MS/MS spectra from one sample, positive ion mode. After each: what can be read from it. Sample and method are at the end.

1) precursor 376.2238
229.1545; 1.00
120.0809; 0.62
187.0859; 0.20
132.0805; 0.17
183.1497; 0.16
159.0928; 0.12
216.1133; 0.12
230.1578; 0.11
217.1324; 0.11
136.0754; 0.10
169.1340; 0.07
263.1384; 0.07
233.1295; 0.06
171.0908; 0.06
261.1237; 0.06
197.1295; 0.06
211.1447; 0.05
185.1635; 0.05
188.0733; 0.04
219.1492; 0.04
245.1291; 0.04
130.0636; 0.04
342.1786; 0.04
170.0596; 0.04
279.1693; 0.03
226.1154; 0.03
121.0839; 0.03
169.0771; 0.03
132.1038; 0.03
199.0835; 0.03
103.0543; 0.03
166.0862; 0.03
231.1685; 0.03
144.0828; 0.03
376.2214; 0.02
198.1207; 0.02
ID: C20H30N3O4+; most likely C20H29N3O4 as [M+H]+. No structure assigned. Elutes at 281 s.
Fragment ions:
- 376.2214: C20H30N3O4+ (precursor)
- 263.1384: C14H19N2O3+ (C6H11NO lost)
- 261.1237: C14H17N2O3+ (C6H13NO lost)
- 233.1295: C13H17N2O2+ (C7H13NO2 lost)
- 229.1545: C11H21N2O3+ (C9H9NO lost)
- 216.1133: C12H14N3O+ (C8H16O3 lost)
- 211.1447: C11H19N2O2+ (C9H11NO2 lost)
- 197.1295: C10H17N2O2+ (C10H13NO2 lost)
- 187.0859: C11H11N2O+ (C9H19NO3 lost)
- 183.1497: C10H19N2O+ (C10H11NO3 lost)
- 171.0908: C11H11N2+
- 169.1340: C9H17N2O+
- 159.0928: C10H11N2+
- 136.0754: C8H10NO+
- 132.0805: C9H10N+
- 120.0809: C8H10N+

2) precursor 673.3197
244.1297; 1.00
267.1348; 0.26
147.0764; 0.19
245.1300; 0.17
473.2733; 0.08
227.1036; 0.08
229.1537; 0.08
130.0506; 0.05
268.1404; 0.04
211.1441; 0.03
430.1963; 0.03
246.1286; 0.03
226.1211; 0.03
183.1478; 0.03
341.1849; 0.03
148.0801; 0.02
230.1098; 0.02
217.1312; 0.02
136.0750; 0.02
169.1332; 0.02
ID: Low-mass fragments fit 147.0764 C5H11N2O3+, 130.0506 C5H8NO3+. No confident formula. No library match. Elutes at 337 s.

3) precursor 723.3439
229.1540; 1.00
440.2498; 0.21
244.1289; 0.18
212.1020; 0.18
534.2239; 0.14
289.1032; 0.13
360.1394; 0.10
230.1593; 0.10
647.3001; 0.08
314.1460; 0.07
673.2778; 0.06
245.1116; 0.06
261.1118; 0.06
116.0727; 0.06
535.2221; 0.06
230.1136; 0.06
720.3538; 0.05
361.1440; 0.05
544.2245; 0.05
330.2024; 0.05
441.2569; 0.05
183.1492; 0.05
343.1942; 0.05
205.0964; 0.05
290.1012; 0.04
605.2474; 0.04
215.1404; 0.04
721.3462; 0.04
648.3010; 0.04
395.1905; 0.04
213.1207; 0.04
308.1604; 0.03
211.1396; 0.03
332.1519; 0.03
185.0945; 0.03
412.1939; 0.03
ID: No confident formula. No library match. Elutes at 361 s.

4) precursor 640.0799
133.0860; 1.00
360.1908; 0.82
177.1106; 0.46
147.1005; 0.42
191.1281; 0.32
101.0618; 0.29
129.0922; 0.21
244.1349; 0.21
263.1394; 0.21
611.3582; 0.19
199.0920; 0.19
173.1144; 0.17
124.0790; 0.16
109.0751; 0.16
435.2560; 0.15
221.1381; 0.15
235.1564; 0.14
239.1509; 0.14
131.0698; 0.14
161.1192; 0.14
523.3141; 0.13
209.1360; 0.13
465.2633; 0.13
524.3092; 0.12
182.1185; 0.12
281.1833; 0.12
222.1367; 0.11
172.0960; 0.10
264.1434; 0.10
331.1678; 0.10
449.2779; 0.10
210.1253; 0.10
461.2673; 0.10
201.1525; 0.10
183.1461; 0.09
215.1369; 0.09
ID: Low-mass fragments fit 133.0860 C6H13O3+. Commonly read as 133.0860 (polyethylene glycol unit), though other structures fit. No confident formula. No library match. Elutes at 435 s.

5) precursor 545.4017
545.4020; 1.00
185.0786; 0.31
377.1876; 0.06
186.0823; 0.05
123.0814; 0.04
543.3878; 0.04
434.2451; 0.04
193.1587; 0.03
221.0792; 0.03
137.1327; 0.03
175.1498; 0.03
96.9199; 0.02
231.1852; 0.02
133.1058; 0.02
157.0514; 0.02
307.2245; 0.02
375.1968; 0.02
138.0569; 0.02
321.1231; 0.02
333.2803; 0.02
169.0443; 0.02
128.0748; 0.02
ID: Low-mass fragments fit 137.1327 C10H17+, 123.0814 C8H11O+. No confident formula. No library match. Elutes at 605 s.

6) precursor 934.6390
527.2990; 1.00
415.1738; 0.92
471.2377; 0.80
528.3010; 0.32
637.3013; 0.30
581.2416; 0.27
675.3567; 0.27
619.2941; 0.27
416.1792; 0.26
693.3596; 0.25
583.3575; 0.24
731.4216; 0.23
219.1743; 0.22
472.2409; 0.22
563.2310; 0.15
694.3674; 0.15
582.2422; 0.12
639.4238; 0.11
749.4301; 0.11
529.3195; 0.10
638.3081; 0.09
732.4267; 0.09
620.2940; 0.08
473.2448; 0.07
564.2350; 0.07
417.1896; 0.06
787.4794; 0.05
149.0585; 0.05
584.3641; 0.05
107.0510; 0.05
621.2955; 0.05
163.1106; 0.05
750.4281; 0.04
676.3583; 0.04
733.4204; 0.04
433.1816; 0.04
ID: [M+NH4]+ of C56H84O10; best candidate, uncertain: CC(C)(C)c1cc(CCC(=O)OCC(CO)(COC(=O)CCc2cc(C(C)(C)C)c(O)c(C(C)(C)C)c2)COC(=O)CCc2cc(C(C)(C)C)c(O)c(C(C)(C)C)c2)cc(C(C)(C)C)c1O. Elutes at 637 s.
Fragment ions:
- 749.4301: C44H61O10+ (C12H27N lost)
- 639.4238: C39H59O7+
- 637.3013: C36H45O10+
- 527.2990: C31H43O7+
- 471.2377: C27H35O7+
- 433.1816: C30H25O3+
- 417.1896: C23H29O7+
- 415.1738: C23H27O7+
- 219.1743: C15H23O+

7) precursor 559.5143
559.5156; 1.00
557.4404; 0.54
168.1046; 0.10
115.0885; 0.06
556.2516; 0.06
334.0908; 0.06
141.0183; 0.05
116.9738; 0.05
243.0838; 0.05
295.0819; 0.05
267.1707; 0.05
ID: Tentative composition C34H68N2NaO2+. This ion alone may not settle the call. Elutes at 705 s.

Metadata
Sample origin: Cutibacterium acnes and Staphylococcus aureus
Instrument: maXis
Preparation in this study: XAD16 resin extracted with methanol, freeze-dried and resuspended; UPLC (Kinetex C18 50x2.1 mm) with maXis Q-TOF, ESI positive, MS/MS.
Extract: methanol-water (4:1)
Treatment: coculture
Strain: KPA171202 and JE2
Medium: BHI with XAD16
Method: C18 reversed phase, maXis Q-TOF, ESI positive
Material: culture XAD16 extract
Setting: anaerobic
Dataset: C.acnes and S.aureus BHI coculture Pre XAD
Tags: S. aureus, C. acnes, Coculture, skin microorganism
